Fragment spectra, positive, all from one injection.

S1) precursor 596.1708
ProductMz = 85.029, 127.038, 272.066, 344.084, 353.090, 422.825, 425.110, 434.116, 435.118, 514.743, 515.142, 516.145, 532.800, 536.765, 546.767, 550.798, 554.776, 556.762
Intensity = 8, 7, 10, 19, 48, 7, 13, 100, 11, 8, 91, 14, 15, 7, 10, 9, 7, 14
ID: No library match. No formula scored well. Low-mass fragments fit 85.029 C4H5O2+. RT = 3.2 min

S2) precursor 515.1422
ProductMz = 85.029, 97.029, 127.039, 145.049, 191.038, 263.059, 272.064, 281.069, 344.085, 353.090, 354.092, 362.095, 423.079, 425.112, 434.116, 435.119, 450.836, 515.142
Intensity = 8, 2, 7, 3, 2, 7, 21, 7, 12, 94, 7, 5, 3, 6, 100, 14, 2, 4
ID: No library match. No formula scored well. Low-mass fragments fit 85.029 C4H5O2+. RT = 2.8 min

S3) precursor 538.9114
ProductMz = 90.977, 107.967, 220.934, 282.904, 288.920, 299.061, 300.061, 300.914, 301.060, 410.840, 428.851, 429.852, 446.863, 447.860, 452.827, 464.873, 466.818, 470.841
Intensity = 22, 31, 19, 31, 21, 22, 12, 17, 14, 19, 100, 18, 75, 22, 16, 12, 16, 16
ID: Reads as inorganic or metal-containing ion. RT = 2.6 min

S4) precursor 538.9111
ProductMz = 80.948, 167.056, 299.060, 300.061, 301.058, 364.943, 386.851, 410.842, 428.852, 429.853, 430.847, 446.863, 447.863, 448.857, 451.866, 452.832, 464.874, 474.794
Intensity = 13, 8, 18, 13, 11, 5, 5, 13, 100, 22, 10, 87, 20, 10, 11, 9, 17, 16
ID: Reads as inorganic or metal-containing ion. RT = 3.4 min

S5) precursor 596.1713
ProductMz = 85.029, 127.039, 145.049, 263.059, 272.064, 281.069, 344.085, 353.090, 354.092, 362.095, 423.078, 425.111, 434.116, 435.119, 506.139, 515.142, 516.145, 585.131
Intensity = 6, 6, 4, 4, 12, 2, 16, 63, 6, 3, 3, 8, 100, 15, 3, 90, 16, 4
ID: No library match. No formula scored well. Low-mass fragments fit 85.029 C4H5O2+. RT = 2.7 min

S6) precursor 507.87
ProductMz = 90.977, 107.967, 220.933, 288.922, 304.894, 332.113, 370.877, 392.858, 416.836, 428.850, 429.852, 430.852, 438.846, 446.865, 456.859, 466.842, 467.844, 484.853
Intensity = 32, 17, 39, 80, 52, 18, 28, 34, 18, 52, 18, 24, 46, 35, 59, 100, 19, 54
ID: Reads as inorganic or metal-containing ion. RT = 2.6 min

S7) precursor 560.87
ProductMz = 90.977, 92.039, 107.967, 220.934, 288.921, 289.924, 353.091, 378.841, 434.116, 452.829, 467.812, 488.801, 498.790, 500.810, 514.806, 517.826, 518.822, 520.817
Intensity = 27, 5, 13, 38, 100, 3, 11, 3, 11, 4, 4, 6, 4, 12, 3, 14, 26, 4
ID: Reads as inorganic or metal-containing ion. A better scan would help confirm this. RT = 2.7 min

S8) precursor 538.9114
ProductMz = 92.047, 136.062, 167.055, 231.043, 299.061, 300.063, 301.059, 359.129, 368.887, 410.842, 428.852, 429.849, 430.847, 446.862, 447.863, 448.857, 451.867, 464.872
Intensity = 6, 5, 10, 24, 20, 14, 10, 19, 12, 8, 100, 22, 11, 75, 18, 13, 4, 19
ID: Reads as inorganic or metal-containing ion. RT = 3.0 min

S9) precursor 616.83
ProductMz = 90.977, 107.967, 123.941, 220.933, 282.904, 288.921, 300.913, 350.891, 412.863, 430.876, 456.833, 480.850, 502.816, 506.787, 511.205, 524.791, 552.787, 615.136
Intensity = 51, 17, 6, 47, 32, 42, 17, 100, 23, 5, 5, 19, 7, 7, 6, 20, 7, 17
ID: Reads as inorganic or metal-containing ion. RT = 2.6 min

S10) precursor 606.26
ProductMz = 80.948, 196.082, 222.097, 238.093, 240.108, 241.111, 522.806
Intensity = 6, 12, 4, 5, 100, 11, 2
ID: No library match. No formula scored well. RT = 3.5 min

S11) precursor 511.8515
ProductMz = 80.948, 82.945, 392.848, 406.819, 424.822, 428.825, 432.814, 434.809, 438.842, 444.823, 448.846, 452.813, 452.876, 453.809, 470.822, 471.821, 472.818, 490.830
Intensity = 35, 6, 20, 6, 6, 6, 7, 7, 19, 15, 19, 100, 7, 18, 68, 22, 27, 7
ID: Reads as inorganic or metal-containing ion. RT = 3.3 min

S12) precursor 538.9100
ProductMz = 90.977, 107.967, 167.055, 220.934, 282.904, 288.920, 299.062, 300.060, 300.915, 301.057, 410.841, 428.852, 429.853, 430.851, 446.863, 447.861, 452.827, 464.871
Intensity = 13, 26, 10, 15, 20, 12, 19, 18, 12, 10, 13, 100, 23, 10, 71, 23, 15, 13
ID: Reads as inorganic or metal-containing ion. RT = 2.4 min

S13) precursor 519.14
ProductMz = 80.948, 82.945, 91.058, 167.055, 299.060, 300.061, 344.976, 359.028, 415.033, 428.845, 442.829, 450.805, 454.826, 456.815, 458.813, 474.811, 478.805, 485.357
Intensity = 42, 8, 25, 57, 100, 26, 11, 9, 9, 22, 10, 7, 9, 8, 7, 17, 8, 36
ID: Reads as siloxane background ion. A better scan would help confirm this. RT = 3.5 min

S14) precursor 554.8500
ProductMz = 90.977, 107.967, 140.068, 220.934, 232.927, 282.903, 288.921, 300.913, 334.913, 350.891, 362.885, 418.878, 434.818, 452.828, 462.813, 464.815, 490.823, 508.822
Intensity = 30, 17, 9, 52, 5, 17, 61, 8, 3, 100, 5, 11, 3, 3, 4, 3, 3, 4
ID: Reads as inorganic or metal-containing ion. RT = 2.6 min

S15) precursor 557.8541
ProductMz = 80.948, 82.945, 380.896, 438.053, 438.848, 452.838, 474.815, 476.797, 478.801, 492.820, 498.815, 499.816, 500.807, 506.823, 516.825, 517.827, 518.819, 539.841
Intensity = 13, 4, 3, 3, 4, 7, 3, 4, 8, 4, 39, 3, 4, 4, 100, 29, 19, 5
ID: Reads as inorganic or metal-containing ion. RT = 3.4 min

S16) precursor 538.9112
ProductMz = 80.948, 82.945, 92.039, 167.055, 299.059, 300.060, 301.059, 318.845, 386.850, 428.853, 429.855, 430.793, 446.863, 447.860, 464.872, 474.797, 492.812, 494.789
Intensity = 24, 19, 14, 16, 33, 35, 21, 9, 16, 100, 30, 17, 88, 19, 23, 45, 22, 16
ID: Reads as inorganic or metal-containing ion. RT = 3.3 min

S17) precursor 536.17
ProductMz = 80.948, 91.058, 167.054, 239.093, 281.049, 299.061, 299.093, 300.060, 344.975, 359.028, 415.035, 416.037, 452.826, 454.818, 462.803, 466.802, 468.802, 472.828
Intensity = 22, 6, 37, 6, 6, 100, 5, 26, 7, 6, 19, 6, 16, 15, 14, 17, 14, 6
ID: Reads as siloxane background ion. RT = 3.4 min

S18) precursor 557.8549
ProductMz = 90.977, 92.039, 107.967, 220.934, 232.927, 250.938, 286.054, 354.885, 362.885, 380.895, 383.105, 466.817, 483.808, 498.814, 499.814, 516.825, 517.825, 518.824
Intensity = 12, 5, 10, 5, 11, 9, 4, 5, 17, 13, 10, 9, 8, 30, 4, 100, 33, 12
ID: Reads as inorganic or metal-containing ion. RT = 2.6 min

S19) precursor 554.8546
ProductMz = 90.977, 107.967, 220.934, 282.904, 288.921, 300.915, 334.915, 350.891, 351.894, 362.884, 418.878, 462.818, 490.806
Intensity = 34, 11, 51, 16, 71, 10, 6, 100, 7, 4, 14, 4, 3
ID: Reads as inorganic or metal-containing ion. RT = 2.4 min

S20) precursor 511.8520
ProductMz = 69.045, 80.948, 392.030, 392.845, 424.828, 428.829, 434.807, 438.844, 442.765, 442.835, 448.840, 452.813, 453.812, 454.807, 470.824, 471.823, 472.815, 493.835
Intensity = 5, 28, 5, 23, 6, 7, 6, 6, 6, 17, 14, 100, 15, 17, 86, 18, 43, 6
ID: Reads as inorganic or metal-containing ion. RT = 3.2 min

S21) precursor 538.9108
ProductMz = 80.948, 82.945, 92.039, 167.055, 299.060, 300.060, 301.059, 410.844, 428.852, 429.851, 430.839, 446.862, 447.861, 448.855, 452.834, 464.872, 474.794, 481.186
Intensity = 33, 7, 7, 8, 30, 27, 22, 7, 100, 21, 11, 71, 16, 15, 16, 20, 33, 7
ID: Reads as inorganic or metal-containing ion. RT = 3.2 min

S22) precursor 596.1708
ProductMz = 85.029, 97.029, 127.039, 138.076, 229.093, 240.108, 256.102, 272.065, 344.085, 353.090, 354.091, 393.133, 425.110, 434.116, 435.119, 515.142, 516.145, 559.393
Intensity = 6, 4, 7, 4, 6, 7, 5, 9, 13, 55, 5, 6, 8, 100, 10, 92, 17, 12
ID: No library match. No formula scored well. Low-mass fragments fit 85.029 C4H5O2+. RT = 3.0 min

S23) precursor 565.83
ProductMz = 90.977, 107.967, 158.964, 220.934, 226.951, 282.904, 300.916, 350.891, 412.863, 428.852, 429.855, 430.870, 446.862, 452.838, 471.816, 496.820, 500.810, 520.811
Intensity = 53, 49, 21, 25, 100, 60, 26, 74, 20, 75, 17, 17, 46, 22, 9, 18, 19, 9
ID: Reads as inorganic or metal-containing ion. A better scan would help confirm this. RT = 2.4 min

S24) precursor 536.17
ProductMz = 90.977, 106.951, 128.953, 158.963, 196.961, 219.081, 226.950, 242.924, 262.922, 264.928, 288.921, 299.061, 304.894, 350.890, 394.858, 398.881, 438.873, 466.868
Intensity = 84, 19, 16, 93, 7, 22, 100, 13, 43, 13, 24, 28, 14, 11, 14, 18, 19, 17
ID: Reads as siloxane background ion. A better scan would help confirm this. RT = 2.5 min

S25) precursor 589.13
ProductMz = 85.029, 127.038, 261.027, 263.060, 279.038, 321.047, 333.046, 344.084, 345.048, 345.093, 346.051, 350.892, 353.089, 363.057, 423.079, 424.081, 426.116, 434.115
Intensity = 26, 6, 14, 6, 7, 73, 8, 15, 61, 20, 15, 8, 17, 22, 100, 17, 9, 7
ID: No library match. No formula scored well. Low-mass fragments fit 85.029 C4H5O2+. RT = 3.0 min

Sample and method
Source: Nostoc punctiforme
Mass spectrometer: Q Exactive
Preparation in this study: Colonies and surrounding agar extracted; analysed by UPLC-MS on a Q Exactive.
Extract: colony and surrounding agar
Genotype: pks2 knockout
Strain: ATCC 29133 (PCC 73102)
Data set: Nostoc punctiforme ATCC 29133
